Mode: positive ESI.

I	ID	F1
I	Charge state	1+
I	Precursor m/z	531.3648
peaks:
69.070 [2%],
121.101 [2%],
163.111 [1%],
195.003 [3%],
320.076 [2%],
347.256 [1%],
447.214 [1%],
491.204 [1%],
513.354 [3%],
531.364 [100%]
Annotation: Precursor loses H2O to 513.354. Main product ions: 513.354 C30H50NaO5+, 163.111 C11H15O+, 69.070 C5H9+. Likely formula C30H52O6 ([M+Na]+, ion C30H52NaO6+). Class: Prenol lipids. Estimated probability 0.94. RT 6.2 min.

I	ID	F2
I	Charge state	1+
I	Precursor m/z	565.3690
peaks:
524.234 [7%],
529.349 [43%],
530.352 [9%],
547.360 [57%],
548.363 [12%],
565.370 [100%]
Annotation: Precursor loses H2O to 547.360, 2 H2O to 529.349. Likely formula C30H54O8 ([M+Na]+, ion C30H54NaO8+). Estimated probability 0.84. RT 6.2 min.

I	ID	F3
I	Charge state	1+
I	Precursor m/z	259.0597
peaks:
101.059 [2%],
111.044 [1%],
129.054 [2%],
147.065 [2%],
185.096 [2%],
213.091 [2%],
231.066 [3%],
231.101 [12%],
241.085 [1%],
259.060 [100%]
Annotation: Likely formula C14H10O5 ([M+H]+, ion C14H11O5+). RT 6.2 min.

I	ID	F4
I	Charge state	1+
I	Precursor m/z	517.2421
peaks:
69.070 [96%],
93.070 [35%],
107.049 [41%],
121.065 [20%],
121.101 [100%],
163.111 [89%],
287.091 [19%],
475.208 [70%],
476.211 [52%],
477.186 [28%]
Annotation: Fragment formulas: 287.091 C16H15O5+, 163.111 C11H15O+, 121.065 C8H9O+, 107.049 C7H7O+, 93.070 C7H9+, 69.070 C5H9+. Likely formula C28H36O9 ([M+H]+, ion C28H37O9+). Estimated probability 0.81. RT 6.2 min.

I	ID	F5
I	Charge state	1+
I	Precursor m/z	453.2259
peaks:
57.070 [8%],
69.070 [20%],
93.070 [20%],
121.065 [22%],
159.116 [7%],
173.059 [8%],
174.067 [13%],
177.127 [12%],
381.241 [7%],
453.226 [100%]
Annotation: Assigned ions: 121.065 C8H9O+, 93.070 C7H9+, 69.070 C5H9+. Likely formula C27H32O6 ([M+H]+, ion C27H33O6+). Estimated probability 0.78. RT 6.2 min.
Chance of each structure for C27H32O6 [M+H]+: CCCCCC=CC=CC=CC(=O)C1C(=O)OC2(C)C(=O)C=C3C=C(CC(C)O)OC=C3C12 17% | CCC(C)C=C(C)C=CC=CC(=O)C1C(=O)OC2(C)C(=O)C=C3C=C(CC(C)O)OC=C3C12 (in silico) 5% | other 78%

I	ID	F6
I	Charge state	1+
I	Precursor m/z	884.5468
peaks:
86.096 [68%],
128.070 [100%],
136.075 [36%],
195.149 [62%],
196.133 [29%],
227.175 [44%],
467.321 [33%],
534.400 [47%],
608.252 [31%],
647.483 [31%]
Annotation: Small ions: 136.075 C8H10NO+, 128.070 C6H10NO2+, 86.096 C5H12N+. RT 6.2 min.

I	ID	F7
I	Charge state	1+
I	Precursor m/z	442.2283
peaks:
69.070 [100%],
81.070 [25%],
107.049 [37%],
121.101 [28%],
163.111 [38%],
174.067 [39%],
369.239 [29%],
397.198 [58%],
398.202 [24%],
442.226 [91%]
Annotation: Small ions: 163.111 C11H15O+, 107.049 C7H7O+, 69.070 C5H9+. RT 6.2 min.

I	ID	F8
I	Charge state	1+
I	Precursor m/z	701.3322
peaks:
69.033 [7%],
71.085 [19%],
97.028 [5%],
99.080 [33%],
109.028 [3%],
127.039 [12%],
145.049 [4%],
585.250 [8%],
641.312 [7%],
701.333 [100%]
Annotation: Precursor loses C2H4O2 to 641.312. Likely formula C32H54O15 ([M+Na]+, ion C32H54NaO15+). This ion alone may not settle the call. Estimated probability 0.74. RT 6.2 min.

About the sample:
Species: Alternaria
MS platform: Q Exactive
Material: fungal culture extract
Method: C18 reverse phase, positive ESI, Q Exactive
Extract: ethyl acetate
Time: 3 weeks
Dataset: Chemical and Genetic Fungal Diversity
MassIVE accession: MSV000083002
